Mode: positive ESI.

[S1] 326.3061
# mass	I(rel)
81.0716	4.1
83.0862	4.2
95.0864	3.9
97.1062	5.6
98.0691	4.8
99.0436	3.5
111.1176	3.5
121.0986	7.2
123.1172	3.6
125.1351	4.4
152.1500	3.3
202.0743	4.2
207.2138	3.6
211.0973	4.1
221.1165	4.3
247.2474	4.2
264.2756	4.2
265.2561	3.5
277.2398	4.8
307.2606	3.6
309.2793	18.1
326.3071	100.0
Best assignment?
Likely formula C20H39NO2 ([M+H]+, ion C20H40NO2+). Retention 568 s.

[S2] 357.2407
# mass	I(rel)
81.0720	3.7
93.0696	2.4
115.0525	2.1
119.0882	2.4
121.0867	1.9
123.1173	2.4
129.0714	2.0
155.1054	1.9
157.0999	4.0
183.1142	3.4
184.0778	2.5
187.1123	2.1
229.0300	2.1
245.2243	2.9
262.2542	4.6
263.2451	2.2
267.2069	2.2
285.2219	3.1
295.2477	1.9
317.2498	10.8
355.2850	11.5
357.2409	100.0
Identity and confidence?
Ion formula probably C21H34NaO3+. Retention 569 s.

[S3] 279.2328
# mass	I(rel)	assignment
81.0706	44.8	C6H9+
82.0742	4.9
93.0714	4.3
95.0861	50.0	C7H11+
97.1007	4.5	C7H13+
109.1011	56.2	C8H13+
123.1174	40.7	C9H15+
135.1178	7.3	C10H15+
137.0965	5.0	C9H13O+
137.1329	10.4	C10H17+
149.1339	4.8
151.1471	7.5
173.1311	4.3
179.1421	4.1
187.1469	4.5
195.1398	4.2
209.1560	8.6
223.1682	9.6
237.1848	5.3	C15H25O2+
243.2103	6.5	C18H27+
261.2221	13.5	C18H29O+
279.2330	100.0	C18H31O2+ (precursor)
Which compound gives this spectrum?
Likely the lipid FA 18:3 (C18H30O2, [M+H]+). Retention 570 s.

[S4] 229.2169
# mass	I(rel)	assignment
75.0445	5.3	C3H7O2+
83.0489	6.0	C5H7O+
83.0862	11.3	C6H11+
84.0544	2.7
85.1010	21.2	C6H13+
89.0598	22.0
93.0718	2.9
95.0848	6.7	C7H11+
97.1001	5.1
103.0756	24.9	C5H11O2+
109.1011	5.0	C8H13+
111.0809	3.0	C7H11O+
117.0905	5.0	C6H13O2+
121.1031	2.9
125.0964	3.9	C8H13O+
131.1080	5.6
145.1239	4.0
153.1251	5.1
167.1460	3.1
177.1047	2.9
191.1781	4.6
229.2165	100.0	C14H29O2+ (precursor)
Identity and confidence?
Likely formula C14H28O2 ([M+H]+, ion C14H29O2+). Likely class: Fatty Acyls. Retention 570 s.

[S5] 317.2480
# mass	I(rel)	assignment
81.0692	8.1	C6H9+
91.0548	21.6	C7H7+
93.0704	8.5	C7H9+
95.0861	8.0	C7H11+
105.0702	22.4	C8H9+
117.0699	13.5	C9H9+
119.0855	14.8	C9H11+
129.0693	8.6	C10H9+
131.0856	19.1	C10H11+
133.1010	7.6	C10H13+
141.0703	9.1	C11H9+
145.1017	13.1	C11H13+
159.1163	7.6	C12H15+
169.1011	10.2	C13H13+
175.1493	13.2	C13H19+
183.1181	14.8
201.1655	7.5
257.1926	10.9
267.2117	27.2	C20H27+
285.2233	37.5	C20H29O+
286.2255	10.8
317.2486	100.0	C21H33O2+ (precursor)
What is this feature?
Likely formula C21H32O2 ([M+H]+, ion C21H33O2+). Likely class: Fatty Acyls. Retention 571 s.

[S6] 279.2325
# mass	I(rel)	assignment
81.0696	46.1	C6H9+
83.0865	5.1	C6H11+
91.0541	3.4	C7H7+
95.0860	47.5	C7H11+
96.0897	5.8
97.1022	5.6	C7H13+
109.1018	39.8	C8H13+
111.1176	3.6	C8H15+
121.1019	3.8	C9H13+
123.1174	33.1	C9H15+
124.1203	3.9
135.1170	7.2	C10H15+
137.1332	15.7	C10H17+
145.1025	4.4	C11H13+
147.1192	3.4
151.1505	5.5
179.1457	5.4
209.1561	8.3
223.1702	6.5	C14H23O2+
243.2138	6.5
261.2224	8.3	C18H29O+
279.2328	100.0	C18H31O2+ (precursor)
Identity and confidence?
Likely the lipid FA 18:3 (C18H30O2, [M+H]+). Retention 572 s.

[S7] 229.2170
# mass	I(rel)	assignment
81.0691	6.8
83.0492	4.2	C5H7O+
83.0851	4.4	C6H11+
85.0633	2.3
85.1011	24.0	C6H13+
87.0413	2.4
89.0593	21.2
97.0635	4.4
103.0759	15.5	C5H11O2+
109.1023	5.1	C8H13+
117.0919	8.7	C6H13O2+
121.0861	3.3
131.1063	6.0	C7H15O2+
135.1171	3.4
139.1150	4.2
145.1210	4.4
163.1333	2.6
167.1415	2.8
187.1696	4.2	C11H23O2+
191.1790	3.7
196.1116	2.4
229.2165	100.0	C14H29O2+ (precursor)
What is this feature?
Likely formula C14H28O2 ([M+H]+, ion C14H29O2+). Likely class: Fatty Acyls. Retention 572 s.

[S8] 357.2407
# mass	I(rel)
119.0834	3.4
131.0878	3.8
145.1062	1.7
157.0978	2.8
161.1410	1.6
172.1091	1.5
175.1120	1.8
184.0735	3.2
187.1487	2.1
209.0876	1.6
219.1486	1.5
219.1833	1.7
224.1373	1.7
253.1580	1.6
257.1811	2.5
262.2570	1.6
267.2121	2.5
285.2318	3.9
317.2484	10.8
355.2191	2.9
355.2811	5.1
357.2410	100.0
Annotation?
Low-mass fragments fit 157.0978 C7H13N2O2+. Retention 573 s.

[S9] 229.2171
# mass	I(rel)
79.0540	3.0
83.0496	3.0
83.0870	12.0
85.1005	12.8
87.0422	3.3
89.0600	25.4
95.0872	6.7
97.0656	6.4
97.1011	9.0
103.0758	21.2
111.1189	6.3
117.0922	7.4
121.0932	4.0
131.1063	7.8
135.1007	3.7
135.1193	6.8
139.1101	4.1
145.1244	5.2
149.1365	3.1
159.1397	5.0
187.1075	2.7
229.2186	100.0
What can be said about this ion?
Low-mass fragments fit 103.0758 C5H11O2+, 97.1011 C7H13+, 89.0600 C4H9O2+. Commonly read as 89.0600 (polyethylene glycol unit), though other structures fit. Retention 573 s.

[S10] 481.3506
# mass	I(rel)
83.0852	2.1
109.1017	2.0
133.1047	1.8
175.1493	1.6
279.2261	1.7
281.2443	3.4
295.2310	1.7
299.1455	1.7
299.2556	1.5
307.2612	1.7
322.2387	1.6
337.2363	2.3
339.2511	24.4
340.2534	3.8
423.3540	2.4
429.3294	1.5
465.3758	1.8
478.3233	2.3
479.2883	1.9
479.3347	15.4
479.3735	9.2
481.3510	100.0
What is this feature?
Ion formula probably C26H50NaO6+. This scan alone may not settle the call. Retention 574 s.

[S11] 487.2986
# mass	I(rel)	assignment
155.1436	3.8
165.0699	10.6	C13H9+
184.0725	3.8
205.1230	5.8
211.0945	7.4
263.0474	61.6	C13H12O4P+
263.2415	3.4
264.0516	8.4
265.0530	3.2
299.2611	7.6
319.1098	59.4	C17H20O4P+
320.1131	17.8
375.1718	100.0	C21H28O4P+
376.1767	28.2
393.1880	4.0
413.3535	3.3
431.2361	69.9	C25H36O4P+
432.2365	11.4
433.2438	4.1
449.3583	4.0
485.3221	8.9
487.3010	53.2	C29H44O4P+ (precursor)
Best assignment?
Tentatively CC(C)(C)c1cc2c(c(C(C)(C)C)c1)OP(=O)(O)Oc1c(cc(C(C)(C)C)cc1C(C)(C)C)C2 (C29H43O4P, [M+H]+). Likely class: Organic phosphoric acids and derivatives. Retention 574 s.
Candidates for C29H43O4P [M+H]+, with the chance of each: CC(C)(C)c1cc2c(c(C(C)(C)C)c1)OP(=O)(O)Oc1c(cc(C(C)(C)C)cc1C(C)(C)C)C2, p=0.55; COP1(=O)Oc2c(cc(C(C)(C)C)cc2C(C)(C)C)-c2cc(C(C)(C)C)cc(C(C)(C)C)c2O1, p=0.03; CC(C)(C)c1cc(C(C)(C)C)c2cc1Cc1cc(c(C(C)(C)C)cc1C(C)(C)C)OP(=O)(O)O2, p=0.03; something else, p=0.39

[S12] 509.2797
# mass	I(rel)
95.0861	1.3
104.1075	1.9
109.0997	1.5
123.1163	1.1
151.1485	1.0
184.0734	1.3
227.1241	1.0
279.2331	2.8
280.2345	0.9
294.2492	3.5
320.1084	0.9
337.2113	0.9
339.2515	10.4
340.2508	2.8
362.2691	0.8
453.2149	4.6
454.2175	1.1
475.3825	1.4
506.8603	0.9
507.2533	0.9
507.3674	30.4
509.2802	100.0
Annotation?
Ion formula probably C29H43NaO4P+. Another ion of the same compound would help confirm this. Retention 575 s.

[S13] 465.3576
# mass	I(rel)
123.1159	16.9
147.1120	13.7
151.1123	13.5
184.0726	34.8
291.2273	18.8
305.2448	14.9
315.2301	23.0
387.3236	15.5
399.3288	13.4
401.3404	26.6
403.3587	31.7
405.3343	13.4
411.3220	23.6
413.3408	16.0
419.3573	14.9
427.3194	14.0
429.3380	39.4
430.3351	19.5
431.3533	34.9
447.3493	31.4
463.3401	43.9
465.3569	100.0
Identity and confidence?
Precursor loses 2 H2O to 429.3380. Low-mass fragments fit 151.1123 C10H15O+. Retention 575 s.

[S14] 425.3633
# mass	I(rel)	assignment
81.0705	7.1	C6H9+
121.1013	5.5	C9H13+
125.0954	5.0	C8H13O+
135.1199	4.3
137.0951	5.1
137.1348	4.4
163.0174	5.1
184.0778	6.5
217.2031	5.1
251.0533	5.2
293.2481	6.1	C19H33O2+
363.3259	9.7	C24H43O2+
367.1915	15.4
385.1541	6.5
389.2444	4.4
389.3427	100.0	C26H45O2+
390.3449	21.2
391.3436	4.8
407.3538	10.7	C26H47O3+
408.3618	5.7
409.3335	7.0	C25H45O4+
423.2706	5.9
Which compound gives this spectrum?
Likely formula C26H48O4 ([M+H]+, ion C26H49O4+). Likely class: Fatty Acyls. Retention 575 s.

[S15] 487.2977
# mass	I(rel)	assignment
95.0867	2.9
107.0858	2.1
149.1366	2.7
165.0882	2.1
183.0795	4.1
184.0755	2.8
263.0475	54.6	C13H12O4P+
263.2374	3.2
264.0504	8.6
281.2483	3.1
299.2566	5.1
319.1101	45.1	C17H20O4P+
320.1178	8.1
375.1725	100.0	C21H28O4P+
376.1770	19.1
393.1902	2.8
431.1533	2.3
431.2351	74.4	C25H36O4P+
432.2404	18.0
433.2365	3.0
485.3271	7.8
487.3005	49.2	C29H44O4P+ (precursor)
Which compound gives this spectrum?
Tentatively CC(C)(C)c1cc2c(c(C(C)(C)C)c1)OP(=O)(O)Oc1c(cc(C(C)(C)C)cc1C(C)(C)C)C2 (C29H43O4P, [M+H]+). Likely class: Organic phosphoric acids and derivatives. Retention 576 s.
Candidates for C29H43O4P [M+H]+, with the chance of each: CC(C)(C)c1cc2c(c(C(C)(C)C)c1)OP(=O)(O)Oc1c(cc(C(C)(C)C)cc1C(C)(C)C)C2, p=0.55; COP1(=O)Oc2c(cc(C(C)(C)C)cc2C(C)(C)C)-c2cc(C(C)(C)C)cc(C(C)(C)C)c2O1, p=0.03; CC(C)(C)c1cc(C(C)(C)C)c2cc1Cc1cc(c(C(C)(C)C)cc1C(C)(C)C)OP(=O)(O)O2, p=0.03; something else, p=0.39

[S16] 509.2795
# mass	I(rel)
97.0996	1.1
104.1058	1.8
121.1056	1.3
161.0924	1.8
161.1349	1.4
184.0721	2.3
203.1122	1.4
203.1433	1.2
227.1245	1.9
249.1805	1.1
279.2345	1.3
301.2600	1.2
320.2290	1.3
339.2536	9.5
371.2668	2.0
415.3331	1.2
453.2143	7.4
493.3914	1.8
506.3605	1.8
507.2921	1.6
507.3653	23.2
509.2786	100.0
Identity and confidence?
Ion formula probably C29H43NaO4P+. Another ion of the same compound would help confirm this. Retention 577 s.

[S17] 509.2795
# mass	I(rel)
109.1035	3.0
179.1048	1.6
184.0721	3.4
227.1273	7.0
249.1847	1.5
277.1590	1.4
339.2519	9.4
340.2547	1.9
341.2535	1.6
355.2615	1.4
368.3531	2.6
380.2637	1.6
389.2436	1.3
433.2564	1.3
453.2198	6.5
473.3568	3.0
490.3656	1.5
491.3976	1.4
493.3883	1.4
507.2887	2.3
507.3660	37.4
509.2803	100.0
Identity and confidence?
Ion formula probably C29H43NaO4P+. Another ion of the same compound would help confirm this. Retention 578 s.

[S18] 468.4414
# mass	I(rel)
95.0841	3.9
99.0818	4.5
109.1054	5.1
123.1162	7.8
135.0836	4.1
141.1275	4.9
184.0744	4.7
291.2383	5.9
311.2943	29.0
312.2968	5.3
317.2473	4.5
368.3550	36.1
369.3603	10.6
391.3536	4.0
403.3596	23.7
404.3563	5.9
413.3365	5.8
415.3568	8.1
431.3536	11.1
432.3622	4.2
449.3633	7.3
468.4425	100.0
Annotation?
Ion formula probably C29H58NO3+. Retention 580 s.

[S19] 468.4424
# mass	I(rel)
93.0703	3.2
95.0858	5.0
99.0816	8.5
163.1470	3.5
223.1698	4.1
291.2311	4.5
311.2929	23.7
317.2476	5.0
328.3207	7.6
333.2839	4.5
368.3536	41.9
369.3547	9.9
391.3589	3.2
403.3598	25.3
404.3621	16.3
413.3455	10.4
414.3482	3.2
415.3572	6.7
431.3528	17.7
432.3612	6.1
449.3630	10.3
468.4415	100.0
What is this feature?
The ion is C29H58NO3+. This scan alone may not settle the call. Retention 581 s.

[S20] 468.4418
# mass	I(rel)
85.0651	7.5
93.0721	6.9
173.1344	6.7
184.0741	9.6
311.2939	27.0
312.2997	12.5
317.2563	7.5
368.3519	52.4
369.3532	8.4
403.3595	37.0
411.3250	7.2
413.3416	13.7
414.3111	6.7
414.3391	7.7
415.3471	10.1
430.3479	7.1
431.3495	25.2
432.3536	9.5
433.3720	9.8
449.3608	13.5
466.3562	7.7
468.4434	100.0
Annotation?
The ion is C29H58NO3+. Retention 582 s.

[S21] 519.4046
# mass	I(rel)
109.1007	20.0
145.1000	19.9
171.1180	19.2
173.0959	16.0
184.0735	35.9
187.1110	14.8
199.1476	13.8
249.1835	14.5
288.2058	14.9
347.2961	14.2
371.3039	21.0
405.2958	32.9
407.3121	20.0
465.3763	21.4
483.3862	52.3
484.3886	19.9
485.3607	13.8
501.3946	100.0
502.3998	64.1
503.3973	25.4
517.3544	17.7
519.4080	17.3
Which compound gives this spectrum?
Precursor loses H2O to 501.3946. Low-mass fragments fit 171.1180 C13H15+, 109.1007 C8H13+. Retention 583 s.

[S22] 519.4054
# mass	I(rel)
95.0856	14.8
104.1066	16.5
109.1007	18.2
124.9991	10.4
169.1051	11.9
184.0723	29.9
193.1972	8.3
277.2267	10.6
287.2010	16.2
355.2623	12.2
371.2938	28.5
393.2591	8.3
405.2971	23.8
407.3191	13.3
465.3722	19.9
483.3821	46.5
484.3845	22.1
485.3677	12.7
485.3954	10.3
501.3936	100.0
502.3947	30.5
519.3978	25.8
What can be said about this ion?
The ion is C32H55O5+. Retention 583 s.

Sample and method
Sample origin: Homo sapiens
Acquired on: maXis 4G
Preparation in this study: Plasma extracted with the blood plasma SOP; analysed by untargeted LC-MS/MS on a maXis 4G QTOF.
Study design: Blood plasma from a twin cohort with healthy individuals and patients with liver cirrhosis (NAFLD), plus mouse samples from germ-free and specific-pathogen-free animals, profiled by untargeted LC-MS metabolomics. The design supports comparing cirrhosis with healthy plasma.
Material: blood plasma
Clinical group: healthy
Study: Nobel twin study blood plasma
